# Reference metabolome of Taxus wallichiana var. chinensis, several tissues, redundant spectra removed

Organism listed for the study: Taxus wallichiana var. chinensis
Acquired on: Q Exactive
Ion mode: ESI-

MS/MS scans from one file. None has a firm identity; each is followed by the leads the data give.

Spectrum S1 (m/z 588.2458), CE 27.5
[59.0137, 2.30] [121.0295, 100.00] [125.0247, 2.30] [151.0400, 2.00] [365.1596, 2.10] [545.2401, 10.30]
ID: Best ion formula, uncertain: C30H38NO11-.
Assigned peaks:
- 121.0295 C7H5O2-
- 545.2401 C29H37O10- (HNCO lost)

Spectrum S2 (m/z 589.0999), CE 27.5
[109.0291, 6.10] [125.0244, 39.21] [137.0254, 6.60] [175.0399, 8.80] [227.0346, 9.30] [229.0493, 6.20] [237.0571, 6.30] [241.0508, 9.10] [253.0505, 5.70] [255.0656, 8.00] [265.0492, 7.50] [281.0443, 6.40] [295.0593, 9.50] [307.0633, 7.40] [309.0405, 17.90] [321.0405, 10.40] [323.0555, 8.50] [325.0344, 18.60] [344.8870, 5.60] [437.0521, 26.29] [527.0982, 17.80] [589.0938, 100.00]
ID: Fragments with one fitting formula: 125.0244 C6H5O3-, 109.0291 C6H5O2-.

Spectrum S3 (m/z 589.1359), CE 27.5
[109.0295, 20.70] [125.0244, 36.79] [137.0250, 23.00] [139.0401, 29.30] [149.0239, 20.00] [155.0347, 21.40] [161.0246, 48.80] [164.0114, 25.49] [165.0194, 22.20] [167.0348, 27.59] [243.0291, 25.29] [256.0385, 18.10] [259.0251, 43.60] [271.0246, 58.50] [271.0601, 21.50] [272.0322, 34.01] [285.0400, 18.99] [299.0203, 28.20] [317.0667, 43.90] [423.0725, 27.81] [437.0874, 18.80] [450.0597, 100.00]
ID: Best ion formula, uncertain: C31H25O12-.
Assigned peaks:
- 109.0295 C6H5O2-
- 125.0244 C6H5O3-
- 137.0250 C7H5O3-
- 139.0401 C7H7O3-
- 149.0239 C8H5O3-
- 155.0347 C7H7O4-
- 161.0246 C9H5O3-
- 165.0194 C8H5O4-
- 167.0348 C8H7O4-
- 243.0291 C13H7O5-
- 256.0385 C14H8O5-•
- 259.0251 C13H7O6-
- 272.0322 C14H8O6-•
- 285.0400 C15H9O6-
- 317.0667 C16H13O7-
- 423.0725 C22H15O9-
- 437.0874 C23H17O9-
- 450.0597 C23H14O10-•

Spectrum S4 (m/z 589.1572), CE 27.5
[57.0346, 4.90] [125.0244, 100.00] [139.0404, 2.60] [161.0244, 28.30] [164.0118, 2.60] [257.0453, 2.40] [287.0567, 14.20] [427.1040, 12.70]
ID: Best ion formula, uncertain: C28H29O14-.
Assigned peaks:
- 57.0346 C3H5O-
- 125.0244 C6H5O3-
- 161.0244 C9H5O3-
- 287.0567 C15H11O6-
- 427.1040 C22H19O9-

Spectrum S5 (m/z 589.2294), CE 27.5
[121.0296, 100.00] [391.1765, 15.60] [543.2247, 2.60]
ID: Tentatively 10-Deacetylbaccatin III, CC(=O)OC12COC1CC(O)C1(C)C(=O)C(O)C3=C(C)C(O)CC(O)(C(OC(=O)c4ccccc4)C21)C3(C)C (C29H36O10, [M+HCOO]-).
Assigned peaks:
- 121.0296 C7H5O2-
- 391.1765 C21H27O7-
Possible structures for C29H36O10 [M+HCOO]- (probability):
- 10-Deacetylbaccatin III, CC(=O)OC12COC1CC(O)C1(C)C(=O)C(O)C3=C(C)C(O)CC(O)(C(OC(=O)c4ccccc4)C21)C3(C)C, p=0.61
- none of these, p=0.39

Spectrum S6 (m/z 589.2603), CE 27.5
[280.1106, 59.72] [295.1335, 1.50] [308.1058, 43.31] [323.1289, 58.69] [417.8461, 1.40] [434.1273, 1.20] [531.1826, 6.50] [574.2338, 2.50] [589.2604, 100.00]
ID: Tentative formulas, best first: C38H37O6- (81% of fragment height). The first would be C38H38O6 as [M-H]-. If C38H37O6-: assigned ions: 531.1826 C34H27O6-, 323.1289 C20H19O4-.

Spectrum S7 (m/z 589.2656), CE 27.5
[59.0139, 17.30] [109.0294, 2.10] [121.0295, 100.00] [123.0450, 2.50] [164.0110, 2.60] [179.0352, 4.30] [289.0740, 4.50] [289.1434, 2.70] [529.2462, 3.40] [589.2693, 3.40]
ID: Likely formula C31H42O11 ([M-H]-, ion C31H41O11-).
Assigned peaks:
- 59.0139 C2H3O2-
- 121.0295 C7H5O2-
- 179.0352 C9H7O4-
- 589.2693 precursor

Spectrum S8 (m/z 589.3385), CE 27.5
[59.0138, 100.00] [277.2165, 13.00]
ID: Likely formula C32H48O7 ([M+HCOO]-, ion C33H49O9-).
Assigned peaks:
- 59.0138 C2H3O2-
Possible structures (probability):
- Acantrifoic acid A, C=C(CO)C1CCC2(C(=O)O)CCC3(C)C(CCC4C5(C)CCC(OC(C)=O)C(C)(C(=O)O)C5CCC43C)C12 as [M+HCOO]-, p=0.09
- CC(=O)OC1CCC2(C)C(CCC3(C)C2CCC2C4C(C(C)=O)CCC4(C(=O)O)CCC23C)C1(C)C(=O)O as [M+CH3COO]-, p=0.05
- azadirol, CC(=O)OC1CC2C(C)(C)C(=O)C=CC2(C)C2CCC3(C)C(=CCC3C(CO)CC(O)C(=O)C(C)(C)O)C12C as [M+HCOO]-, p=0.04
- none of these, p=0.82

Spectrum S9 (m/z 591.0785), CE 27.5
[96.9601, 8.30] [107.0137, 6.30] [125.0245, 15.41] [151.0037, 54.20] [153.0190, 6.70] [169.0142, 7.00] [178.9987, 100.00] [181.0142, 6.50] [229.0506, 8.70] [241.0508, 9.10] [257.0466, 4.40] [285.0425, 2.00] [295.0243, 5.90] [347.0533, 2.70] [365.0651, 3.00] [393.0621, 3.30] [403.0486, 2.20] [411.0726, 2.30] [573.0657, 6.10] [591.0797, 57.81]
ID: Likely formula C29H20O14 ([M-H]-, ion C29H19O14-).
Assigned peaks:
- 125.0245 C6H5O3-
- 153.0190 C7H5O4-
- 169.0142 C7H5O5-
- 181.0142 C8H5O5-
- 229.0506 C13H9O4-
- 241.0508 C14H9O4-
- 257.0466 C14H9O5-
- 591.0797 precursor

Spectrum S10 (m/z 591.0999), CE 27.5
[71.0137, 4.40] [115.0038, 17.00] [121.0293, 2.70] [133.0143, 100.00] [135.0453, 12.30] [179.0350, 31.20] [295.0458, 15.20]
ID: Tentative formulas, best first: C26H23O16- (100% of fragment height); C18H29N2O16P2- (100% of fragment height). The first would be C26H24O16 as [M-H]-. If C26H23O16-: fragment formulas: 295.0458 C13H11O8-, 179.0350 C9H7O4-, 135.0453 C8H7O2-, 133.0143 C4H5O5-, 115.0038 C4H3O4-, 71.0137 C3H3O2-.

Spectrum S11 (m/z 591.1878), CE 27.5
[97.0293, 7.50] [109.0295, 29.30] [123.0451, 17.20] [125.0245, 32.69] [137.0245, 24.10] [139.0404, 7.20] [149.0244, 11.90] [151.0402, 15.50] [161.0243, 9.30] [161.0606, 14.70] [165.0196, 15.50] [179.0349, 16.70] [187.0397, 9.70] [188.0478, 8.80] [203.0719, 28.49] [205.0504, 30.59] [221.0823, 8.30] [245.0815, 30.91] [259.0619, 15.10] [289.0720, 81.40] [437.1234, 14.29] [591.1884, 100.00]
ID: Tentative formulas, best first: C32H31O11- (100% of fragment height). The first would be C32H32O11 as [M-H]-. If C32H31O11-: main product ions: 437.1234 C24H21O8-, 289.0720 C15H13O6-, 259.0619 C14H11O5-, 245.0815 C14H13O4-, 221.0823 C12H13O4-, 205.0504 C11H9O4-, 203.0719 C12H11O3-, 187.0397 C11H7O3-, 179.0349 C9H7O4-, 165.0196 C8H5O4-, 161.0606 C10H9O2-, 161.0243 C9H5O3-, 151.0402 C8H7O3-, 149.0244 C8H5O3-, 139.0404 C7H7O3-, 137.0245 C7H5O3-, 125.0245 C6H5O3-, 123.0451 C7H7O2-, 109.0295 C6H5O2-, 97.0293 C5H5O2-.

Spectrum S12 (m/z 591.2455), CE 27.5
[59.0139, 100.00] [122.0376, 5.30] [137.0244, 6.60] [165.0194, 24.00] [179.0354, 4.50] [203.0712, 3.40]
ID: Tentative formulas, best first: C30H39O12- (91% of fragment height). The first would be C30H40O12 as [M-H]-. If C30H39O12-: peaks explained: 179.0354 C9H7O4-, 165.0194 C8H5O4-, 137.0244 C7H5O3-, 59.0139 C2H3O2-.

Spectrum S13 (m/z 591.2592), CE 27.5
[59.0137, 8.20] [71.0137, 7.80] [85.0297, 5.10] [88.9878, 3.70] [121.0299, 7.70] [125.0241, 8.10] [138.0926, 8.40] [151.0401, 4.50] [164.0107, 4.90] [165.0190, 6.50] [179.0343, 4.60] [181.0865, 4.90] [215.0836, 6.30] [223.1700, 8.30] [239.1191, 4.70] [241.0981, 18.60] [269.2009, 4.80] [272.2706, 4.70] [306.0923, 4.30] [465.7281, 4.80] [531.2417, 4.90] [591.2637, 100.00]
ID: Fragments with one fitting formula: 138.0926 C8H12NO-, 125.0241 C6H5O3-, 85.0297 C4H5O2-, 71.0137 C3H3O2-, 59.0137 C2H3O2-.

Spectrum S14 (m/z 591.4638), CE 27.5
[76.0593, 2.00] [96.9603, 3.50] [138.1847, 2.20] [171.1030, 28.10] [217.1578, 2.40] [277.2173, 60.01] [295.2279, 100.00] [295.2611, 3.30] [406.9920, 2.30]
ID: Best ion formula, uncertain: C36H63O6-.
Assigned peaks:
- 171.1030 C9H15O3-
- 277.2173 C18H29O2-
- 295.2279 C18H31O3-

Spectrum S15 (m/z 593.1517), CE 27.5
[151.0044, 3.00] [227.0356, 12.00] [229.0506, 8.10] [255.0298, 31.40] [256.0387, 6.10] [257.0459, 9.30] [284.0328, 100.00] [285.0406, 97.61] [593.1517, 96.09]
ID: Tentatively kaempferol-3-O-rutinoside, CC1OC(OCC2OC(Oc3c(-c4ccc(O)cc4)oc4cc(O)cc(O)c4c3=O)C(O)C(O)C2O)C(O)C(O)C1O or a related isomer (C27H30O15, [M-H]-).
Assigned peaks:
- 227.0356 C13H7O4-
- 229.0506 C13H9O4-
- 257.0459 C14H9O5-
- 284.0328 C15H8O6-•
- 285.0406 C15H9O6-
- 593.1517 precursor
Possible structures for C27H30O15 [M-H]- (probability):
- kaempferol-3-O-rutinoside, CC1OC(OCC2OC(Oc3c(-c4ccc(O)cc4)oc4cc(O)cc(O)c4c3=O)C(O)C(O)C2O)C(O)C(O)C1O, p=0.66
- Kaempferol-3-O-glucoside-3''-rhamnoside, CC1OC(OC2C(O)C(CO)OC(Oc3c(-c4ccc(O)cc4)oc4cc(O)cc(O)c4c3=O)C2O)C(O)C(O)C1O, p=0.03
- Kaempferol-7-O-neohesperidoside, CC1OC(OC2C(Oc3c(-c4ccc(O)cc4)oc4cc(O)cc(O)c4c3=O)OC(CO)C(O)C2O)C(O)C(O)C1O, p=0.03
- none of these, p=0.28

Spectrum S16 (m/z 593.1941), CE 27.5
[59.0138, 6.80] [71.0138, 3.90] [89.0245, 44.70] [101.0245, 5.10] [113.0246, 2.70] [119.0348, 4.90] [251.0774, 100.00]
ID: Fragments with one fitting formula: 101.0245 C4H5O3-, 89.0245 C3H5O3-, 59.0138 C2H3O2-. Possible markers: 89.0245 (lactate).

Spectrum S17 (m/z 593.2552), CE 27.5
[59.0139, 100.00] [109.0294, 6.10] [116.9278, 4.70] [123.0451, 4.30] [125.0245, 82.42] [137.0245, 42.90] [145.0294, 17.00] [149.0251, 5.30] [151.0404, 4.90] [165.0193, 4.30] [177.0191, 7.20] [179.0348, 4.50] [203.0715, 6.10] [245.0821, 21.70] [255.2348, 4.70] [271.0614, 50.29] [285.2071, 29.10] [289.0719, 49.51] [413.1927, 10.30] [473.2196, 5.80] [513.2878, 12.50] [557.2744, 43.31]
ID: Mass differences fit C6H12O6 to 413.1927. Tentative formulas, best first: C37H37O7- (78% of fragment height). The first would be C37H38O7 as [M-H]-. If C37H37O7-: peaks explained: 413.1927 C31H25O-, 289.0719 C15H13O6-, 271.0614 C15H11O5-, 245.0821 C14H13O4-, 203.0715 C12H11O3-, 179.0348 C9H7O4-, 177.0191 C9H5O4-, 165.0193 C8H5O4-, 151.0404 C8H7O3-, 149.0251 C8H5O3-, 145.0294 C9H5O2-, 137.0245 C7H5O3-, 125.0245 C6H5O3-, 123.0451 C7H7O2-, 109.0294 C6H5O2-, 59.0139 C2H3O2-.

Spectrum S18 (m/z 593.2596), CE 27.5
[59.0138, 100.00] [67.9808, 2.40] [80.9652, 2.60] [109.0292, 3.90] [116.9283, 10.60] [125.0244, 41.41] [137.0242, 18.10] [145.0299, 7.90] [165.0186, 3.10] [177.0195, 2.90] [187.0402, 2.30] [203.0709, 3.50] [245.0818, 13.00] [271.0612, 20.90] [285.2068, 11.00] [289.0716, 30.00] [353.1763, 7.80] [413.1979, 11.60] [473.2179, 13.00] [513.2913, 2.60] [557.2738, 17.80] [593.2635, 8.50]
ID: Tentative formulas, best first: C30H41O12- (77% of fragment height). If C30H41O12-: fragments: 473.2179 C26H33O8-, 413.1979 C24H29O6-, 353.1763 C22H25O4-, 289.0716 C15H13O6-, 285.2068 C16H29O4-, 271.0612 C15H11O5-, 245.0818 C14H13O4-, 145.0299 C9H5O2-, 137.0242 C7H5O3-, 125.0244 C6H5O3-, 59.0138 C2H3O2-.

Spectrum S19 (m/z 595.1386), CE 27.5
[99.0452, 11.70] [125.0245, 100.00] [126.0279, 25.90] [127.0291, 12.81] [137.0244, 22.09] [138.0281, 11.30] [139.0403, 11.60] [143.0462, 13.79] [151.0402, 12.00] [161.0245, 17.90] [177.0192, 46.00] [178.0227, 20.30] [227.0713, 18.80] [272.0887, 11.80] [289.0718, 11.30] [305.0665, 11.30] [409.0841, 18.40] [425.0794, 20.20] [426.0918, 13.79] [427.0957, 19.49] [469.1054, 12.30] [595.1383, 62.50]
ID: Fragments with one fitting formula: 143.0462 C5H7N2O3-, 139.0403 C7H7O3-, 125.0245 C6H5O3-, 99.0452 C5H7O2-.

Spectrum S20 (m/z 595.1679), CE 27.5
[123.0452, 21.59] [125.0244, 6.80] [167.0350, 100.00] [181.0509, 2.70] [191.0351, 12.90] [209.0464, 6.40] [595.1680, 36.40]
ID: Best ion formula, uncertain: C27H31O15-.
Assigned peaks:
- 123.0452 C7H7O2-
- 125.0244 C6H5O3-
- 167.0350 C8H7O4-
- 191.0351 C10H7O4-
- 209.0464 C10H9O5-
- 595.1680 precursor

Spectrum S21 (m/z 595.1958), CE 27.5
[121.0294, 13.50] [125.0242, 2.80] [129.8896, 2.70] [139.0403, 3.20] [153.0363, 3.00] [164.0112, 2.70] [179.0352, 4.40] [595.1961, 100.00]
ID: Fragments with one fitting formula: 139.0403 C7H7O3-, 125.0242 C6H5O3-.

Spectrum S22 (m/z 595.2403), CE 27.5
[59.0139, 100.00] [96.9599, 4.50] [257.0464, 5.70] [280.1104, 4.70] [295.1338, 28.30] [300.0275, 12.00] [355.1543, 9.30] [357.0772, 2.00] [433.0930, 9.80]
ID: Best ion formula, uncertain: C29H39O13-.
Assigned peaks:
- 59.0139 C2H3O2-
- 257.0464 C14H9O5-
- 295.1338 C19H19O3-
- 300.0275 C15H8O7-•
